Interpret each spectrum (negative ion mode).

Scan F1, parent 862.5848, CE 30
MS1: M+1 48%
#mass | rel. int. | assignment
78.957 | 3 | 
168.042 | 9 | 
171.102 | 16 | C9H15O3-
185.118 | 3 | 
197.118 | 7 | C11H17O3-
199.134 | 3 | 
211.134 | 12 | C12H19O3-
224.069 | 6 | 
283.265 | 74 | 
284.269 | 10 | 
291.197 | 4 | 
293.213 | 15 | 
309.207 | 3 | 
311.223 | 100 | 
312.227 | 8 | 
508.343 | 6 | C25H50NO9-
802.561 | 4 | 
ID: Likely the lipid PC 36:2;O2 (C44H84NO10P, [M+HCOO]-). Confidence 0.79. RT = 13.6 min

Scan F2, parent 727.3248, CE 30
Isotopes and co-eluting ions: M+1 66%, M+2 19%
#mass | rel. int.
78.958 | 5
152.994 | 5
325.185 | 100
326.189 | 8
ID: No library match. Formula candidates: C44H47ClF3N2O2- 0.22. RT = 13.5 min

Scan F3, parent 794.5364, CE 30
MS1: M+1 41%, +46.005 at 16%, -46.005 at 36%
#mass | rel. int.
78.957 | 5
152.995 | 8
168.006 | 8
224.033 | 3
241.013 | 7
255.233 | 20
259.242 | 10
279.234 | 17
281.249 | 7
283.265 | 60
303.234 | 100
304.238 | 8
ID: Ion formula probably C44H77NO9P-. RT = 13.5 min

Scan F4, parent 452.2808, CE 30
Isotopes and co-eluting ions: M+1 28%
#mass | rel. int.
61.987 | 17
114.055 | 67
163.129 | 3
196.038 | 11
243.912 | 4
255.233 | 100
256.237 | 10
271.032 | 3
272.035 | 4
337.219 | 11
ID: Composition C21H43NO7P-; not identified further. RT = 13.2 min

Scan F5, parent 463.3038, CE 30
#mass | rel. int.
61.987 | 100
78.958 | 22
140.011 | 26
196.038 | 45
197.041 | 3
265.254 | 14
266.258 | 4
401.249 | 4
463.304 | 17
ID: Ion formula probably C23H45NO6P-. The selected precursor is its M+1 isotope peak. Confidence 0.84. RT = 13.2 min

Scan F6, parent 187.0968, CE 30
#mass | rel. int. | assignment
82.049 | 4 | 
116.049 | 4 | 
125.096 | 100 | C8H13O-
126.100 | 8 | 
142.086 | 4 | 
187.097 | 83 | C9H15O4- precursor
ID: [M-H]- of C9H16O4; a weak lead is Azelaic acid, O=C(O)CCCCCCCC(=O)O or something close to it. Confidence 0.53. RT = 13.6 min.
Possible structures for C9H16O4 [M-H]- (probability): Azelaic acid, O=C(O)CCCCCCCC(=O)O (26%); 3-ethylheptanedioic acid, CCC(CCCC(=O)O)CC(=O)O (6%); 3,4-dimethylheptanedioic acid, CC(CCC(=O)O)C(C)CC(=O)O (5%); something else (63%)

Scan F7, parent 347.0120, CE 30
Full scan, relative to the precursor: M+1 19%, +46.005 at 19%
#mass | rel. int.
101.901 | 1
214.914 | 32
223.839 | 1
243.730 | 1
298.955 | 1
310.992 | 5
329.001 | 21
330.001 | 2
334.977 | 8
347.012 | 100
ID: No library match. No formula scored well. Losses from the precursor: H2O to 329.001, 2 H2O to 310.992. RT = 13.5 min

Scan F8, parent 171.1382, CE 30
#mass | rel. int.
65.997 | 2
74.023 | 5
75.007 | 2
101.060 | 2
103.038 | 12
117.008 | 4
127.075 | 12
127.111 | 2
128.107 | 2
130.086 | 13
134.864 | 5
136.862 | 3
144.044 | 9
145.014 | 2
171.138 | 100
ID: Ion formula probably C10H19O2-. The spectrum may be mixed. RT = 13.4 min

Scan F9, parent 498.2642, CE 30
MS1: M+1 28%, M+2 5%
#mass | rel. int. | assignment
59.012 | 10 | C2H3O2-
78.957 | 5 | O3P-
140.010 | 7 | C2H7NO4P-
196.038 | 8 | 
203.180 | 11 | C15H23-
214.048 | 13 | 
257.228 | 34 | 
301.218 | 100 | 
302.221 | 11 | 
461.101 | 9 | 
462.100 | 7 | 
463.100 | 5 | 
ID: Likely the lipid LPE 20:5 (C25H42NO7P, [M-H]-). Confidence 0.86. RT = 13.5 min

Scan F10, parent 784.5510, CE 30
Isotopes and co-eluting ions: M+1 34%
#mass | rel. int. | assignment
78.958 | 12 | O3P-
140.011 | 6 | C2H7NO4P-
152.995 | 24 | C3H6O5P-
196.037 | 5 | 
255.233 | 56 | 
256.237 | 15 | 
279.234 | 6 | 
281.249 | 12 | 
283.266 | 6 | 
284.267 | 3 | 
303.231 | 6 | C20H31O2-
304.237 | 4 | 
349.276 | 100 | 
350.280 | 8 | 
ID: Tentatively the lipid PE 38:3;O (C43H80NO9P, [M-H]-). Confidence 0.53. RT = 13.5 min

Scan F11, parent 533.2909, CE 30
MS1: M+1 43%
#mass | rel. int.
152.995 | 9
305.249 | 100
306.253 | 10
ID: Ion formula probably C26H46O9P-. RT = 13.4 min

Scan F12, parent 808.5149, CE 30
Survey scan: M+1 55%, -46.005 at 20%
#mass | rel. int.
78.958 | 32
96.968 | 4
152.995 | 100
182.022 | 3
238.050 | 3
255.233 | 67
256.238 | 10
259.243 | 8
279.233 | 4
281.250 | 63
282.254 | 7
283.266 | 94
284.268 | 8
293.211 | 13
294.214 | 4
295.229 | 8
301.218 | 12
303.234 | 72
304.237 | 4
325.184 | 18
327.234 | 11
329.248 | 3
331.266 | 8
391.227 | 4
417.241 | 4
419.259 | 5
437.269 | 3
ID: Composition C44H75NO10P-; not identified further. RT = 13.5 min

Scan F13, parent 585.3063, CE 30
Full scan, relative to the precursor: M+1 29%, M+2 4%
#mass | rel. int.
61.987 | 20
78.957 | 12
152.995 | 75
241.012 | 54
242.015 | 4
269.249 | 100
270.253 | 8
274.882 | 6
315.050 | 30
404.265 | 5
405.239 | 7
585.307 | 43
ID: Composition C26H50O12P-; not identified further. RT = 13.4 min

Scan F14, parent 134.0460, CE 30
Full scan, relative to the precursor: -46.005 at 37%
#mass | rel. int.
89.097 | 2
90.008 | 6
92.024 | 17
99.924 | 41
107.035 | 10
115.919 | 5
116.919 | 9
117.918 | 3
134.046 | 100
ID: Composition C5H4N5-; not identified further. RT = 13.5 min

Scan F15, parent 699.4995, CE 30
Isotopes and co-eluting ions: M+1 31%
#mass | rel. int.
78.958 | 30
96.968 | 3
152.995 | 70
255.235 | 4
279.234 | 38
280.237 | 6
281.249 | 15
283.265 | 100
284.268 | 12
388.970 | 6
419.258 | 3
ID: Composition C39H72O8P-; not identified further. RT = 13.2 min

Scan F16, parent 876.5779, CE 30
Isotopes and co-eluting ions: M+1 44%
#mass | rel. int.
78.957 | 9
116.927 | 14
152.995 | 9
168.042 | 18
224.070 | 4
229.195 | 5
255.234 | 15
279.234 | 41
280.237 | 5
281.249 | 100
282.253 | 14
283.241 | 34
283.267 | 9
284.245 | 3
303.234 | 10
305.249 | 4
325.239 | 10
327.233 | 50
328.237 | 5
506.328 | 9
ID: Composition C49H83NO10P-; not identified further. RT = 13.6 min

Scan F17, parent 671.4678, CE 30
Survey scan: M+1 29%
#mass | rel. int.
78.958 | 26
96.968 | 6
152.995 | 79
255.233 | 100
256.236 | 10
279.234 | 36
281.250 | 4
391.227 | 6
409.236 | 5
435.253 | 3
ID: Composition C37H68O8P-; not identified further. RT = 13.6 min

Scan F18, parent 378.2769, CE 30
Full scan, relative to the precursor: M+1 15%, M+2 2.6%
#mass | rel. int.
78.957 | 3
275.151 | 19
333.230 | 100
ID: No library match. Formula candidates: C21H36N3O3- 0.11. RT = 13.4 min

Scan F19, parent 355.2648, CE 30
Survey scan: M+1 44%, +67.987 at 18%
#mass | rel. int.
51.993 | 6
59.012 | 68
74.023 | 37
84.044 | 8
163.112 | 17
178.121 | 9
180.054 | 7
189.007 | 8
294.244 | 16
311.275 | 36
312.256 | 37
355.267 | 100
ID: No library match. No formula scored well. Losses from the precursor: HNCO to 312.256, CO2 to 311.275. Fragments with one fitting formula: 74.023 C2H4NO2-, 59.012 C2H3O2-. Commonly read as 74.023 (glycinate), though other structures fit. RT = 13.5 min

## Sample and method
Sample origin: Mus musculus
MS platform: Thermo Q Exactive Orbitrap
Strain: C57BL/6
Method: negative mode
Treatment: sham surgery
Time: day 21 after surgery
Material: kidney
Data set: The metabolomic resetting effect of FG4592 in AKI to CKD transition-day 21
